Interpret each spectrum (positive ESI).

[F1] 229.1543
Minor, below 15%	111.044 [C6H7O2+]
Major, above 15% of base peak	55.055 [C4H7+],70.065 [C4H8N+],83.086 [C6H11+],101.060 [C5H9O2+],116.966,142.086 [C7H12NO2+],144.961,195.997,229.154 [C11H21N2O3+ (precursor)]
ID: Likely formula C11H20N2O3 ([M+H]+, ion C11H21N2O3+).

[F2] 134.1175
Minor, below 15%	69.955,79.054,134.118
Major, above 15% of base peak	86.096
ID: Fragments with one fitting formula: 86.096 C5H12N+. Candidate ion formulas, none certain: C6H16NO2+ 0.28.

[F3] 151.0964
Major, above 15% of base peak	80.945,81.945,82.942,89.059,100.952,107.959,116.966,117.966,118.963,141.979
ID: Composition C6H15O4+; not identified further. Some main peaks are unassigned, so the spectrum may be mixed.

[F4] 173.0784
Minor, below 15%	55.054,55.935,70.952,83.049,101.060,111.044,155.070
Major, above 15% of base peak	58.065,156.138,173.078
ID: Fragments with one fitting formula: 101.060 C5H9O2+.

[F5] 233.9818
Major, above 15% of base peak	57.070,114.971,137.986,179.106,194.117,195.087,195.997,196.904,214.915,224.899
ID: No annotation.

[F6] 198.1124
Minor, below 15%	58.065 [C3H8N+],59.073,69.070 [C5H9+],74.096 [C4H12N+],108.081 [C7H10N+],116.966,154.086 [C8H12NO2+],194.117,195.996
Major, above 15% of base peak	198.112 [C10H16NO3+ (precursor)]
ID: Best ion formula, uncertain: C10H16NO3+. This spectrum alone may not be enough to confirm it.

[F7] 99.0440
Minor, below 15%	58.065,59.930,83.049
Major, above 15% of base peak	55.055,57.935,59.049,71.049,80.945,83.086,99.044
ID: Composition C5H7O2+; not identified further.

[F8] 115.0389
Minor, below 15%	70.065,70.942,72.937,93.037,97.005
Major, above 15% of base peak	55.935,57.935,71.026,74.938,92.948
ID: Unknown.

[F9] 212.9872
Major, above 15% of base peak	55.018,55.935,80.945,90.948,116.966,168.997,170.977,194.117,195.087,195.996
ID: Likely inorganic or metal-containing ion.

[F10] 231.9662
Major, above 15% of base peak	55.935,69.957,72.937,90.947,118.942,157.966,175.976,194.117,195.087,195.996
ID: Likely inorganic or metal-containing ion.

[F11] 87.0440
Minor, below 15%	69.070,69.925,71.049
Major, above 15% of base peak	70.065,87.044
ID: Fragments with one fitting formula: 71.049 C4H7O+.

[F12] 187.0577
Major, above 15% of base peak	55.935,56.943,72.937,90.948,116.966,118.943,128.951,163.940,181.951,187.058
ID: Best ion formula, uncertain: C6H12NaO5+. This spectrum alone may not be enough to confirm it. Some main peaks are unassigned, so the spectrum may be mixed.

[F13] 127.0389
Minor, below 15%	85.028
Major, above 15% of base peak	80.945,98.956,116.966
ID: Best ion formula, uncertain: C6H7O3+. Some main peaks are unassigned, so the spectrum may be mixed.

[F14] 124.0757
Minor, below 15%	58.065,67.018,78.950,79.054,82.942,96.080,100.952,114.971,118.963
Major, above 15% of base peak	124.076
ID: Best ion formula, uncertain: C7H10NO+.

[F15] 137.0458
Minor, below 15%	55.029 [C2H3N2+],69.955,82.039 [C3H4N3+],94.040 [C4H4N3+],96.960
Major, above 15% of base peak	78.950,110.035 [C4H4N3O+],114.971,119.035 [C5H3N4+],137.046 [C5H5N4O+ (precursor)]
ID: Likely formula C5H4N4O ([M+H]+, ion C5H5N4O+).
Ranked candidates for C5H4N4O [M+H]+: Hypoxanthine, Oc1ncnc2nc[nH]c12 (33%) | Allopurinol, Oc1ncnc2n[nH]cc12 (15%) | 1,8-dihydropurin-6-one, O=c1[nH]cnc2c1=NCN=2 (5%) | not listed (47%)

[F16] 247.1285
Minor, below 15%	55.055 [C4H7+],130.050 [C5H8NO3+],194.117,230.102 [C10H16NO5+]
Major, above 15% of base peak	72.081 [C4H10N+ valine immonium],84.044 [C4H6NO+],118.086 [C5H12NO2+],184.097 [C9H14NO3+]
ID: Likely gamma-glutamylvaline, CC(C)C(NC(=O)CCC(N)C(=O)O)C(=O)O (C10H18N2O5, [M+H]+).
Ranked candidates for C10H18N2O5 [M+H]+: gamma-glutamylvaline, CC(C)C(NC(=O)CCC(N)C(=O)O)C(=O)O (71%) | 2-amino-5-[[(1S)-1-carboxybutyl]amino]-5-oxopentanoic acid, CCCC(NC(=O)CCC(N)C(=O)O)C(=O)O (4%) | not listed (25%)

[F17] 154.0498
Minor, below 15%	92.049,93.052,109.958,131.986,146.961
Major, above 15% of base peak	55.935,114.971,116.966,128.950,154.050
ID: Likely formula C7H7NO3 ([M+H]+, ion C7H8NO3+). Some main peaks are unassigned, so the spectrum may be mixed.

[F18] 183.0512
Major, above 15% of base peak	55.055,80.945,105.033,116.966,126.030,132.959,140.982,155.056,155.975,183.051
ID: Best ion formula, uncertain: C6H7N4O3+. Some main peaks are unassigned, so the spectrum may be mixed.

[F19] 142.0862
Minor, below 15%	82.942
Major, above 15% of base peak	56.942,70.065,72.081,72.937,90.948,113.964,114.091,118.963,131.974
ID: Best ion formula, uncertain: C7H12NO2+. Some main peaks are unassigned, so the spectrum may be mixed.

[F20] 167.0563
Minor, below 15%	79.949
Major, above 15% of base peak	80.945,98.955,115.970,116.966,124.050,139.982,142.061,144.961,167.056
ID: Likely formula C6H6N4O2 ([M+H]+, ion C6H7N4O2+). Some main peaks are unassigned, so the spectrum may be mixed.

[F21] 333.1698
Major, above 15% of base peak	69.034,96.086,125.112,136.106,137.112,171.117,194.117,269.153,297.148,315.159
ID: Best ion formula, uncertain: C19H25O5+. This spectrum alone may not be enough to confirm it. Some main peaks are unassigned, so the spectrum may be mixed.

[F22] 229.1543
Major, above 15% of base peak	55.055 [C4H7+],70.065 [C4H8N+],83.086 [C6H11+],101.060 [C5H9O2+],111.044 [C6H7O2+],116.966,142.086 [C7H12NO2+],144.961,194.117 [C11H16NO2+],229.154 [C11H21N2O3+ (precursor)]
ID: Best ion formula, uncertain: C11H21N2O3+.

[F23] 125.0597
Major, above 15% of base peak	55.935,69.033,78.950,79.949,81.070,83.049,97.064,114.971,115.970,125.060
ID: Likely formula C7H8O2 ([M+H]+, ion C7H9O2+). Some main peaks are unassigned, so the spectrum may be mixed.

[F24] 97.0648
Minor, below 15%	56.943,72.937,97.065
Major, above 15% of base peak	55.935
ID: Best ion formula, uncertain: C6H9O+. This spectrum alone may not be enough to confirm it. Some main peaks are unassigned, so the spectrum may be mixed.

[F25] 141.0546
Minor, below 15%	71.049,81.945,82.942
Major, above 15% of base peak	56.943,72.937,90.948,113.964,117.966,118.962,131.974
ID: Fragments with one fitting formula: 71.049 C4H7O+.

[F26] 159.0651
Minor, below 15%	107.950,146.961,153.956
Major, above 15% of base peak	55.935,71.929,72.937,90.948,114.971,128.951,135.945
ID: Likely inorganic or metal-containing ion.

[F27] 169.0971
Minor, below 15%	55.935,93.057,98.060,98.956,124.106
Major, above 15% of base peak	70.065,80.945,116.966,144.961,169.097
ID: Best ion formula, uncertain: C8H13N2O2+. This spectrum alone may not be enough to confirm it. Some main peaks are unassigned, so the spectrum may be mixed.

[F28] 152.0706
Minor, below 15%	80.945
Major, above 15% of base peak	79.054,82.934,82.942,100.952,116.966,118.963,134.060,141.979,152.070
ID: Likely formula C8H9NO2 ([M+H]+, ion C8H10NO2+). Some main peaks are unassigned, so the spectrum may be mixed.

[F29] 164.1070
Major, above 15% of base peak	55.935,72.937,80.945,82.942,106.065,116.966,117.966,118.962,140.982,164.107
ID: Best ion formula, uncertain: C10H14NO+. Some main peaks are unassigned, so the spectrum may be mixed.

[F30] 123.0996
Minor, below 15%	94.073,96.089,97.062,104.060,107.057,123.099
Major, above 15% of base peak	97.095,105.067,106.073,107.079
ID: Losses from the precursor: NH3 to 106.073, HCN to 96.089.

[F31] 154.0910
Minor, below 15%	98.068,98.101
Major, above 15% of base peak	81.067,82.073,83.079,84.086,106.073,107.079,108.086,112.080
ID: Losses from the precursor: C2H2O to 112.080, CH2O2 to 108.086.

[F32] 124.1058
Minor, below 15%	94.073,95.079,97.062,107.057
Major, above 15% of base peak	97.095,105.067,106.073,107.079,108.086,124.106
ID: Losses from the precursor: NH3 to 107.079, HCN to 97.095.

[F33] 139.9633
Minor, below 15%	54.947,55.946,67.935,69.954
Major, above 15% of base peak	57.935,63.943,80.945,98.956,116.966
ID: Likely inorganic or metal-containing ion.

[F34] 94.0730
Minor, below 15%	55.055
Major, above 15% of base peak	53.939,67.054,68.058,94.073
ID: No confident match or formula.
